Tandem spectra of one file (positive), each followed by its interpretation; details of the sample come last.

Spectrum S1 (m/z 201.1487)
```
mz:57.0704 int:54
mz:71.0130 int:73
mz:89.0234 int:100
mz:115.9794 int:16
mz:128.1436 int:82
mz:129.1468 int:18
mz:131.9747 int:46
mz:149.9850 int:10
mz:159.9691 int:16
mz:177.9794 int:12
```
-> C11H21O3+; most likely C11H20O3 as [M+H]+. No structure assigned. Estimated probability 0.74. RT 6.2 min.
Assigned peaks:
89.0234: C3H5O3+
71.0130: C3H3O2+
57.0704: C4H9+
Ranked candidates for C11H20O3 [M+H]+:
0.16 octyl 3-oxopropanoate, CCCCCCCCOC(=O)CC=O
0.84 other

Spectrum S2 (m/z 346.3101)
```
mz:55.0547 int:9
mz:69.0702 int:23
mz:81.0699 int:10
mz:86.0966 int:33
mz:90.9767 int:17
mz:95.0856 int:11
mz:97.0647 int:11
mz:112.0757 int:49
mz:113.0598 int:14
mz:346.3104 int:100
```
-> C23H40NO+; most likely C23H39NO as [M+H]+. No structure assigned. Class: Piperidines. Estimated probability 0.73. RT 7.2 min.
Assigned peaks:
346.3104: C23H40NO+ precursor
112.0757: C6H10NO+
97.0647: C6H9O+
95.0856: C7H11+
86.0966: C5H12N+
81.0699: C6H9+
69.0702: C5H9+
55.0547: C4H7+

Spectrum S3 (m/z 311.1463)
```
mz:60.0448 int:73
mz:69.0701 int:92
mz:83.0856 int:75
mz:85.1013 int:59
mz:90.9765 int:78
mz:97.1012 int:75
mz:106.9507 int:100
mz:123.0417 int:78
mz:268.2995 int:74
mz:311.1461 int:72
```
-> Ion formula probably C14H24NaO6+. The call may need more than this one scan. Estimated probability 0.76. RT 8.2 min.
Assigned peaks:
311.1461: C14H24NaO6+ precursor
123.0417: C5H8NaO2+
97.1012: C7H13+
85.1013: C6H13+
83.0856: C6H11+
69.0701: C5H9+

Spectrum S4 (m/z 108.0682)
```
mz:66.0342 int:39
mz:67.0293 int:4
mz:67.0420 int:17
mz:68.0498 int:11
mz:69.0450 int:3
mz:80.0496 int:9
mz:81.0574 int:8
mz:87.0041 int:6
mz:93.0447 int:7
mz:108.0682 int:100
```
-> Mass differences fit HCN to 81.0574. Low-mass fragments fit 93.0447 C5H5N2+, 80.0496 C5H6N+, 69.0450 C3H5N2+, 68.0498 C4H6N+, 67.0293 C3H3N2+, 66.0342 C4H4N+. No confident formula. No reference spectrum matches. RT 8.3 min.

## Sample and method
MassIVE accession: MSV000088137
